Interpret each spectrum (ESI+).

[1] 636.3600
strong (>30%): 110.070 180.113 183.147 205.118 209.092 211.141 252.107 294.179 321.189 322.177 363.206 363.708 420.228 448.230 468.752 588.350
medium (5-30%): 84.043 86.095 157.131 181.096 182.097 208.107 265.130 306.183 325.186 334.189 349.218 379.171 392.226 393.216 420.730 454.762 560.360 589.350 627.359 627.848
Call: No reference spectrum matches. Formula: undetermined. Low-mass fragments fit 86.095 C5H12N+. Elutes at 3.4 min.

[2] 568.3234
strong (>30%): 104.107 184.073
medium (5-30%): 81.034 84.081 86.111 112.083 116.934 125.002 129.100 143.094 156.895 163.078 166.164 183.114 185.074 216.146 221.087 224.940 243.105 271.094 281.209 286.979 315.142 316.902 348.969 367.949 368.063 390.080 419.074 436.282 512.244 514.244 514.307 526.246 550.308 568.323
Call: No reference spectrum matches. Formula: undetermined. Neutral losses: H2O to 550.308. Low-mass fragments fit 104.107 C5H14NO+, 84.081 C5H10N+. Elutes at 4.3 min.

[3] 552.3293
strong (>30%): 184.073 [C5H15NO4P+]
medium (5-30%): 86.098 [C5H12N+] 104.107 [C5H14NO+] 124.998 185.076
weak (<5%): 133.970 233.133 277.213 [C18H29O2+] 413.210 516.314 534.317 [C26H49NO8P+ loss of H2O] 552.332 [C26H51NO9P+ precursor]
Call: Ion formula probably C26H51NO9P+. Elutes at 4.9 min.

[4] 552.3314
strong (>30%): 184.074
medium (5-30%): 86.094 104.108 [C5H14NO+] 115.961 185.079 186.075 [C8H12NO4+] 192.149 293.208 [C18H29O3+] 294.212 351.246 534.316 [C26H49NO8P+ loss of H2O] 552.328 [C26H51NO9P+ precursor]
weak (<5%): 97.071 103.948 105.112 123.080 [C8H11O+] 181.119 240.102 546.994
Call: Ion formula probably C26H51NO9P+. Elutes at 4.9 min.

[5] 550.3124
strong (>30%): 184.073 [C5H15NO4P+] 293.214
medium (5-30%): 104.107 [C5H14NO+] 110.071 114.042 121.065 [C8H9O+] 129.106 133.972 [C2NO6+] 136.062 [C4H10NO4+] 139.113 [C9H15O+] 156.075 156.099 166.062 [C5H13NO3P+] 167.108 [C10H15O2+] 169.093 185.072 186.076 201.043 211.063 219.066 [C12H11O4+] 242.012 277.216 [C18H29O2+] 287.002 293.167 293.246 [C19H33O2+] 297.075 329.131 336.125 353.223 [C20H34O3P+ loss of C6H15NO6] 367.245 [C21H35O5+ loss of C5H14NO4P] 369.254 [C21H38O3P+ loss of C5H11NO6] 378.135 [C15H25NO8P+ loss of C11H24O] 462.902 466.214 [C20H37NO9P+ loss of C6H12] 477.976 550.315 [C26H49NO9P+ precursor]
Call: Likely formula C26H48NO9P ([M+H]+, ion C26H49NO9P+). Class: Glycerophospholipids. A better scan would help confirm this. Elutes at 5.1 min.

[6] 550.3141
strong (>30%): 184.074
medium (5-30%): 86.097 [C5H12N+] 104.106 [C5H14NO+] 124.998 [C2H6O4P+] 129.102 156.078 [C4H15NO3P+] 185.078 186.079 550.312 [C26H49NO9P+ precursor]
weak (<5%): 135.081 [C9H11O+] 142.073 157.082 180.929 275.197 290.099 329.173 [C13H30O7P+] 362.221 372.274 [C20H38NO5+ loss of C6H11O4P] 444.434 533.300
Call: Likely formula C26H48NO9P ([M+H]+, ion C26H49NO9P+). Class: Glycerophospholipids. A better scan would help confirm this. Elutes at 5.1 min.

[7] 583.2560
strong (>30%): 297.124 583.254 [C33H35N4O6+ precursor]
medium (5-30%): 117.068 136.111 [C9H14N+] 184.075 [C12H10NO+] 227.115 [C9H15N4O3+] 239.116 241.134 [C15H17N2O+] 252.900 253.133 [C16H17N2O+] 272.110 273.124 279.113 [C17H15N2O2+] 285.128 [C21H17O+] 298.126 299.139 [C17H19N2O3+] 326.136 333.717 381.957 383.026 391.023 450.206 463.155 [C30H23O5+ loss of C3H12N4O] 469.169 524.231 539.259
weak (<5%): 120.080 [C8H10N+] 131.071 [C6H11O3+] 186.107 282.244 284.115 295.102 [C12H15N4O5+] 313.014 320.166 [C21H22NO2+] 370.834 500.275
Call: Ion formula probably C33H35N4O6+. Elutes at 5.3 min.
Structure candidates for C33H34N4O6 [M+H]+, most likely first: C=CC1=C(C)C(=O)NC1=Cc1[nH]c(Cc2[nH]c3c(c2CCC(=O)O)C(C)C2=C(C=C)C(=O)NC2=C3)c(CCC(=O)O)c1C (7%); C=Cc1c(C=C2NC(=O)C(CCC(=O)O)=C2C)[nH]c(C=c2[nH]c(=CC3=NC(=O)C(CCC(=O)O)=C3C)c(C)c2C=C)c1C (4%); none of these (89%)

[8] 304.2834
strong (>30%): 256.262 [C16H34NO+ loss of CH4O2] 304.283 [C17H38NO3+ precursor]
medium (5-30%): 88.076 [C4H10NO+] 118.084 [C5H12NO2+ loss of C12H26O] 257.267 286.273 [C17H36NO2+ loss of H2O]
weak (<5%): 242.246 [C15H32NO+ loss of C2H6O2] 258.265
Call: Tentatively N,N-bis(2-hydroxyethyl)tridecan-1-amine oxide, CCCCCCCCCCCCC[N+]([O-])(CCO)CCO or a related isomer (C17H37NO3, [M+H]+). Class: Organonitrogen compounds. Elutes at 5.6 min.
Structure candidates for C17H37NO3 [M+H]+, most likely first: N,N-bis(2-hydroxyethyl)tridecan-1-amine oxide, CCCCCCCCCCCCC[N+]([O-])(CCO)CCO (64%); none of these (36%)

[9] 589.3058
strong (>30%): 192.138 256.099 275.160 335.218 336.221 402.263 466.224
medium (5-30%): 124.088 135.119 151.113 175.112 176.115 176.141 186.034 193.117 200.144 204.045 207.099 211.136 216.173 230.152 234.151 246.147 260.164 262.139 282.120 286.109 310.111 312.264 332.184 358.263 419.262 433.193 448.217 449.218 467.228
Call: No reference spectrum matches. Formula: undetermined. Low-mass fragments fit 151.113 C10H15O+. Elutes at 5.8 min.

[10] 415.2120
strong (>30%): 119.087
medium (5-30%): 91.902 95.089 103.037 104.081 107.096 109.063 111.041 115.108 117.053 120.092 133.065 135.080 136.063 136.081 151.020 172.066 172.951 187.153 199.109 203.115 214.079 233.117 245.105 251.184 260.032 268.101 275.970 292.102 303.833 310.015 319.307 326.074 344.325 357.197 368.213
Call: Ion formula probably C24H31O6+. Much of the strong signal is not assigned to this ion. Elutes at 5.8 min.

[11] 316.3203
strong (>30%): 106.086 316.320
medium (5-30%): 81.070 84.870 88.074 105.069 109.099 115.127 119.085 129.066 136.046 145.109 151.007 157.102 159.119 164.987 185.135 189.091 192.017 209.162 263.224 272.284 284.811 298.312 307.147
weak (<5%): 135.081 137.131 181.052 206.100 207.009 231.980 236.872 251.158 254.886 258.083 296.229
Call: Ion formula probably C19H42NO2+. Elutes at 5.9 min.

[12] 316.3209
strong (>30%): 106.086 [C4H12NO2+] 316.320 [C19H42NO2+ precursor]
medium (5-30%): 88.077 [C4H10NO+]
weak (<5%): 85.100 [C6H13+] 89.079 99.061 102.089 107.088 109.103 117.069 128.063 142.082 149.062 151.112 162.056 197.206 211.102 229.112 238.195 247.121 254.287 [C17H36N+ loss of C2H6O2] 277.207 298.308 [C19H40NO+ loss of H2O]
Call: Ion formula probably C19H42NO2+. Elutes at 6.1 min.
Structure candidates, most likely first: FA 19:0, CCCCCCCCCCCCCCCCCCC(=O)O as [M+NH4]+ (30%); Methyl stearate, CCCCCCCCCCCCCCCCCC(=O)OC as [M+NH4]+ (8%); 2-[2-hydroxyethyl(pentadecyl)amino]ethanol, CCCCCCCCCCCCCCCN(CCO)CCO as [M+H]+ (4%); none of these (58%)

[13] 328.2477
strong (>30%): 293.211 [C18H29O3+ loss of H2O + NH3] 294.217
medium (5-30%): 79.054 [C6H7+] 81.068 [C6H9+] 83.089 91.053 [C7H7+] 95.052 95.082 105.067 107.051 [C7H7O+] 109.097 117.071 [C9H9+] 121.065 [C8H9O+] 123.047 123.082 [C8H11O+] 125.098 129.016 129.071 [C10H9+ loss of C8H25NO4] 133.102 [C10H13+ loss of C8H21NO4] 135.083 140.115 147.120 149.095 [C10H13O+ loss of C8H21NO3] 149.131 [C11H17+ loss of C7H17NO4] 155.085 [C12H11+ loss of C6H23NO4] 157.095 159.117 [C12H15+ loss of C6H19NO4] 161.136 164.122 165.128 [C11H17O+ loss of C7H17NO3] 177.127 [C12H17O+ loss of C6H17NO3] 191.140 193.122 223.128 247.121 275.200 [C18H27O2+ loss of 2 H2O + NH3]
Call: Ion formula probably C18H34NO4+. Elutes at 6.2 min.

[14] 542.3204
strong (>30%): 184.073
medium (5-30%): 86.097 [C5H12N+] 125.000 146.981 [C2H5NaO4P+] 185.075 337.271 483.244 [C23H41NaO7P+ loss of C3H9N]
Call: Ion formula probably C26H50NNaO7P+. Class: Glycerophospholipids. Elutes at 6.3 min.

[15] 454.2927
strong (>30%): 313.273 [C19H37O3+ loss of C2H8NO4P]
medium (5-30%): 85.099 [C6H13+] 87.045 [C4H7O2+] 95.085 [C7H11+] 98.984 [H4O4P+] 103.076 [C5H11O2+] 127.108 135.118 [C10H15+] 157.156 174.999 [C2H8O7P+] 184.075 189.012 201.839 210.952 217.190 219.217 238.972 239.232 240.104 240.240 257.263 274.186 275.188 282.275 282.330 283.288 293.172 299.922 307.172 312.807 314.276 317.146 331.154 390.968 409.070 411.135
Call: Ion formula probably C21H45NO7P+. Class: Glycerophospholipids. Elutes at 6.5 min.

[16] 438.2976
strong (>30%): 266.283 [C18H36N+ loss of C3H9O6P]
medium (5-30%): 82.073 84.083 98.986 [H4O4P+] 104.104 121.105 124.997 137.131 [C10H17+] 141.959 142.948 151.149 [C11H19+] 155.011 [C3H8O5P+] 166.098 184.071 186.116 187.146 [C14H19+] 189.155 201.032 202.133 236.129 [C13H18NO3+] 239.138 [C10H24O4P+ loss of C11H21NO2] 242.913 245.136 266.244 267.289 284.295 [C18H38NO+ loss of C3H7O5P] 286.303 315.126 349.022 359.190 364.260 [C18H39NO4P+ loss of C3H6O2] 365.160 420.287 [C21H43NO5P+ loss of H2O]
weak (<5%): 243.291 317.207 357.015
Call: Tentatively the lipid LPE O-16:1 (C21H44NO6P, [M+H]+). Elutes at 6.7 min.

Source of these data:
Source: Homo sapiens
Instrument: maXis
Extract: 50% methanol
Method: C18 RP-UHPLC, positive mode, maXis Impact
Material: breast milk
Dataset: Breast Milk metabolomics - Solvent Screen - take 2
Keywords: human samples, breast milk
Repository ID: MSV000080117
